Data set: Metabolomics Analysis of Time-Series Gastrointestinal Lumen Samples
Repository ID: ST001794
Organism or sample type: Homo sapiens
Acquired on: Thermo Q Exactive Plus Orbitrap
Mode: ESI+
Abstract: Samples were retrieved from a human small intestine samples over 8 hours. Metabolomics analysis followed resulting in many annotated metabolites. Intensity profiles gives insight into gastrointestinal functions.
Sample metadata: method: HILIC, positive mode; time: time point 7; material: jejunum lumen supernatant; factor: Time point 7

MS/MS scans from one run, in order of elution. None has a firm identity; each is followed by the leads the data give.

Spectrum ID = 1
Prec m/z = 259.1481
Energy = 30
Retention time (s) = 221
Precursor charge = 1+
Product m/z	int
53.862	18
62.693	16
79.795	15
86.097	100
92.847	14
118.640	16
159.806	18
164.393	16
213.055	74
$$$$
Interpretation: Ion formula C12H23N2O2S+; adduct and structure open. Another ion of the same compound would help confirm this. Some main peaks are unassigned, so the spectrum may be mixed.

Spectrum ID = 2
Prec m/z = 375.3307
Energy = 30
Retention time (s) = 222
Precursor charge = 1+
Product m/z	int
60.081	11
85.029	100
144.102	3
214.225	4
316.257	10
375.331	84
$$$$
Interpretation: Low-mass fragments fit 85.029 C4H5O2+, 60.081 C3H10N+. No formula scored well. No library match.

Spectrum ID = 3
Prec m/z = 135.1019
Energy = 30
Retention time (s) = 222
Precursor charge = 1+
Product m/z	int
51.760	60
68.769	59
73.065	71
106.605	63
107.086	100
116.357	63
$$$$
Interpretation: Ion formula C6H15O3+; adduct and structure open. A better scan would help confirm this. Some main peaks are unassigned, so the spectrum may be mixed.

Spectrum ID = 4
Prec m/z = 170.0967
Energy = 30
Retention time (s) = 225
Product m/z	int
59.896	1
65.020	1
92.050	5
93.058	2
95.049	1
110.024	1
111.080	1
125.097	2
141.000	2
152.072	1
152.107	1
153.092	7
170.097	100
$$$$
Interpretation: Ion formula C12H12N+; adduct and structure open.

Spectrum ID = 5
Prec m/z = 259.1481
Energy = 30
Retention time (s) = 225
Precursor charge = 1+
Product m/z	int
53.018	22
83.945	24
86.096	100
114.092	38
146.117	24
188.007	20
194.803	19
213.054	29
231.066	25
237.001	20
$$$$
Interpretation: Ion formula C12H23N2O2S+; adduct and structure open. Another ion of the same compound would help confirm this.

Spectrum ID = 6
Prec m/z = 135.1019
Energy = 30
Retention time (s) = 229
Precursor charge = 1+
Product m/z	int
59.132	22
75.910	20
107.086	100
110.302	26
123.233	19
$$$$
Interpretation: Ion formula C6H15O3+; adduct and structure open. A better scan would help confirm this. Some main peaks are unassigned, so the spectrum may be mixed.

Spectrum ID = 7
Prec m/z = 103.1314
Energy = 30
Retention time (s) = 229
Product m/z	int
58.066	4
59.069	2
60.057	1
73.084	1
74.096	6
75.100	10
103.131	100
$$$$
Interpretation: Ion formula C6H16N+; adduct and structure open. The selected precursor is its M+1 isotope peak.

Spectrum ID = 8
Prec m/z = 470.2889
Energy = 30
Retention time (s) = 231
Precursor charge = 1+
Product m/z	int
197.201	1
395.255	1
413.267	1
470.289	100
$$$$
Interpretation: Best ion formula, uncertain: C26H41NNaO5+. A better scan would help confirm this.

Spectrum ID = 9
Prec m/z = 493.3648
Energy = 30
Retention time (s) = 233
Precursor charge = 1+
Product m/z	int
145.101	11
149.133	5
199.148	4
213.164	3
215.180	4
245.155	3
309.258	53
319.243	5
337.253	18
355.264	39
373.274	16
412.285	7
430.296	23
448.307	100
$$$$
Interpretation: Ion C28H49N2O5+, likely [M+NH4]+ of C28H45NO5; structure open.
Peak formulas, by exact mass: m/z 448.307 C26H42NO5+; m/z 430.296 C26H40NO4+; m/z 412.285 C26H38NO3+; m/z 373.274 C24H37O3+; m/z 149.133 C11H17+; m/z 145.101 C11H13+

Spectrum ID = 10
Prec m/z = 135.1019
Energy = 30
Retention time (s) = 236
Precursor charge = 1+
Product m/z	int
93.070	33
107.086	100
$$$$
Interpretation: Ion formula C6H15O3+; adduct and structure open. A better scan would help confirm this. Some main peaks are unassigned, so the spectrum may be mixed.

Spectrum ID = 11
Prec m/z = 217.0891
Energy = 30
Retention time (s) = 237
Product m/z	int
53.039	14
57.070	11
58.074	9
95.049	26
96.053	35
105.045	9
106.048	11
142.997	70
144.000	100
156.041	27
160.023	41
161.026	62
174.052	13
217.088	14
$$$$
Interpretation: Probably not a sample metabolite as such: magnesium adduct ion, MgC4H16N3O4Na+.

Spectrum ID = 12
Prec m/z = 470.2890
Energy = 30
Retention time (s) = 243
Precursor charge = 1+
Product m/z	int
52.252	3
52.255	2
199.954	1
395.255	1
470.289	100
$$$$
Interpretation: Best ion formula, uncertain: C26H41NNaO5+. A better scan would help confirm this.

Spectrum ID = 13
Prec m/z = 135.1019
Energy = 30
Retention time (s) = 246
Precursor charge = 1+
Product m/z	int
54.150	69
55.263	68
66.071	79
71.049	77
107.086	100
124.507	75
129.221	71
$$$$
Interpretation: Best ion formula, uncertain: C6H15O3+. Some main peaks are unassigned, so the spectrum may be mixed.

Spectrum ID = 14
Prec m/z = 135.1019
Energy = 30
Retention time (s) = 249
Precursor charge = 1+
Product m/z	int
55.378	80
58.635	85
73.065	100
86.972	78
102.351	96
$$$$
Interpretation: Ion formula C6H15O3+; adduct and structure open. A better scan would help confirm this. Some main peaks are unassigned, so the spectrum may be mixed.

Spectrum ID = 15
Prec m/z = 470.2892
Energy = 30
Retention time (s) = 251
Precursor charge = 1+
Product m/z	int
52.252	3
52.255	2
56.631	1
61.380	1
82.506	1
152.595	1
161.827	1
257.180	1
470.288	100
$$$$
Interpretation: Best ion formula, uncertain: C26H41NNaO5+. A better scan would help confirm this.

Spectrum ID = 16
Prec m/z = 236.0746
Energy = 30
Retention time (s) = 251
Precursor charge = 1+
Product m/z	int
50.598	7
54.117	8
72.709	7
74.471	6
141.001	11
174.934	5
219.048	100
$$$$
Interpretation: Ion formula C12H14NO2S+; adduct and structure open.
Peak formulas, by exact mass: m/z 219.048 C12H11O2S+; m/z 141.001 C6H5O2S+

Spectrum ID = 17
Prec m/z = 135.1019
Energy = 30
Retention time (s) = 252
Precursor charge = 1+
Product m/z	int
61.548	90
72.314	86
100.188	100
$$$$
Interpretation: Ion formula C6H15O3+; adduct and structure open. A better scan would help confirm this. Some main peaks are unassigned, so the spectrum may be mixed.

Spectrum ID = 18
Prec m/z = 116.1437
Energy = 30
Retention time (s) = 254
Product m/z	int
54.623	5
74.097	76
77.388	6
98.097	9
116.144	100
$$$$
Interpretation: Ion C7H18N+, likely [M+H]+ of C7H17N; structure open. A better scan would help confirm this.
Peak formulas, by exact mass: m/z 116.144 precursor; m/z 74.097 C4H12N+

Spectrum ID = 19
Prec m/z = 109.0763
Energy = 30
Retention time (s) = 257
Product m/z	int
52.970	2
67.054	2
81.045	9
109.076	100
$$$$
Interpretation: Ion C6H9N2+, likely [M+H]+ of C6H8N2; structure open.
Peak formulas, by exact mass: m/z 109.076 precursor; m/z 81.045 C4H5N2+; m/z 67.054 C5H7+
Candidates for C6H8N2 [M+H]+, with the chance of each: 6,7-dihydro-5H-pyrrolo[1,2-a]imidazole, c1cn2c(n1)CCC2: 0.12; 5,6-diazaspiro[3.4]octa-5,7-diene, C1=CC2(CCC2)N=N1: 0.03; none of these: 0.85

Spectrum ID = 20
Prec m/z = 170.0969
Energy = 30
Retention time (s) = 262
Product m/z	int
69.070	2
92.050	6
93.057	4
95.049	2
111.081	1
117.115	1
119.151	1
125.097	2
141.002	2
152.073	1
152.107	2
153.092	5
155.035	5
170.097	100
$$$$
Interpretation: Ion formula C12H12N+; adduct and structure open.

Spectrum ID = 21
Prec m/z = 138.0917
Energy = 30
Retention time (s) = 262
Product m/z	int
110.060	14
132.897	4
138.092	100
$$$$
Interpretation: Ion C8H12NO+, likely [M+H]+ of C8H11NO; structure open. A better scan would help confirm this.
Peak formulas, by exact mass: m/z 138.092 precursor; m/z 110.060 C6H8NO+
Candidates for C8H11NO [M+H]+, with the chance of each: p-phenetidine, CCOc1ccc(N)cc1: 0.20; 4-(ethylamino)phenol, CCNc1ccc(O)cc1: 0.04; 2-(ethylamino)phenol, CCNc1ccccc1O: 0.03; none of these: 0.73

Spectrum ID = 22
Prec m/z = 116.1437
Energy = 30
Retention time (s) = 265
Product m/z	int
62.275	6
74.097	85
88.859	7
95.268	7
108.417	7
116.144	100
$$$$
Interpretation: Ion C7H18N+, likely [M+H]+ of C7H17N; structure open. A better scan would help confirm this.
Peak formulas, by exact mass: m/z 116.144 precursor; m/z 74.097 C4H12N+
Candidates for C7H17N [M+H]+, with the chance of each: CCCN(CC)CC: 0.20; Heptylamine, CCCCCCCN: 0.05; N-methyl-N-propan-2-ylpropan-2-amine, CC(C)N(C)C(C)C: 0.04; none of these: 0.71

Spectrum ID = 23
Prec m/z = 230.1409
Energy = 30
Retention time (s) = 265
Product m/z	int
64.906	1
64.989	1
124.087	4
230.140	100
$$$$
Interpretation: Ion formula C12H16N5+; adduct and structure open. A better scan would help confirm this.
Peak formulas, by exact mass: m/z 230.140 precursor; m/z 124.087 C6H10N3+

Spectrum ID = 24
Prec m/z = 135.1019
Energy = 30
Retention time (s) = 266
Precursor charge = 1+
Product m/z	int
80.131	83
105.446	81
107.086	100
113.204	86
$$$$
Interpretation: Ion formula C6H15O3+; adduct and structure open. A better scan would help confirm this. Some main peaks are unassigned, so the spectrum may be mixed.

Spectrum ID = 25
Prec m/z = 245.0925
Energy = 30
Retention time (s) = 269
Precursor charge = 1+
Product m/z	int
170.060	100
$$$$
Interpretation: Ion formula C13H13N2O3+; adduct and structure open. A better scan would help confirm this.
Peak formulas, by exact mass: m/z 170.060 C11H8NO+
Candidates for C13H12N2O3 [M+H]+, with the chance of each: Indolyl-3-acryloylglycine, O=C(O)CNC(=O)C=Cc1c[nH]c2ccccc12: 0.31; none of these: 0.69

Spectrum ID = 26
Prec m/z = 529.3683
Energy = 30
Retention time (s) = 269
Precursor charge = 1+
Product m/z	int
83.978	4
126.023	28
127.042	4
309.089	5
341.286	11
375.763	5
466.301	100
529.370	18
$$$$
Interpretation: Ion C28H53N2O5S+, likely [M+NH4]+ of C28H49NO5S; structure open. Class: Steroids and steroid derivatives.
Peak formulas, by exact mass: m/z 529.370 precursor; m/z 466.301 C26H44NO4S+; m/z 126.023 C2H8NO3S+
Candidates for C28H49NO5S [M+NH4]+, with the chance of each: CCOC1CCC2(C)C(CCC3C2CCC2(C)C(C(C)CCC(=O)NCCS(=O)(=O)O)CCC32)C1 (in silico): 0.22; none of these: 0.78

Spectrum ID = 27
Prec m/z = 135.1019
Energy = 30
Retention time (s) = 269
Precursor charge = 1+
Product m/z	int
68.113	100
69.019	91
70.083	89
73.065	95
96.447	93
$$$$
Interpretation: Ion C6H15O3+, likely [M+H]+ of C6H14O3; structure open. Some main peaks are unassigned, so the spectrum may be mixed.

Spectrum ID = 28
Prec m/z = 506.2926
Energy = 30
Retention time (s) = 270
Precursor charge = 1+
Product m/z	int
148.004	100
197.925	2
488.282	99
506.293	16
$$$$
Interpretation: [M+Na]+ of C26H45NO5S; probably Taurolithocholic acid, CC(CCC(=O)NCCS(=O)(=O)O)C1CCC2C3CCC4CC(O)CCC4(C)C3CCC12C or a near isomer. Class: Steroids and steroid derivatives.
Peak formulas, by exact mass: m/z 506.293 precursor; m/z 488.282 C26H43NNaO4S+
Candidates for C26H45NO5S [M+Na]+, with the chance of each: Taurolithocholic acid, CC(CCC(=O)NCCS(=O)(=O)O)C1CCC2C3CCC4CC(O)CCC4(C)C3CCC12C: 0.33; CC(CCC(=O)NCCS(=O)(=O)O)C1CCC2C3C(O)CC4CCCCC4(C)C3CCC12C: 0.12; CC1CCC2(C)C(C1)CC(O)C1C3CCC(C(C)CCC(=O)NCCS(=O)(=O)O)C3CCC12: 0.04; CC(CCC(=O)NCCS(=O)(=O)O)C1CCC2C3CCC4CCCCC4(C)C3CC(O)C12C (in silico): 0.03; none of these: 0.48

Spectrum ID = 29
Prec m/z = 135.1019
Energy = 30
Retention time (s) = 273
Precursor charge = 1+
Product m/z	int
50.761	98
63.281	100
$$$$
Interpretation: Best ion formula, uncertain: C6H15O3+. A better scan would help confirm this. Some main peaks are unassigned, so the spectrum may be mixed.
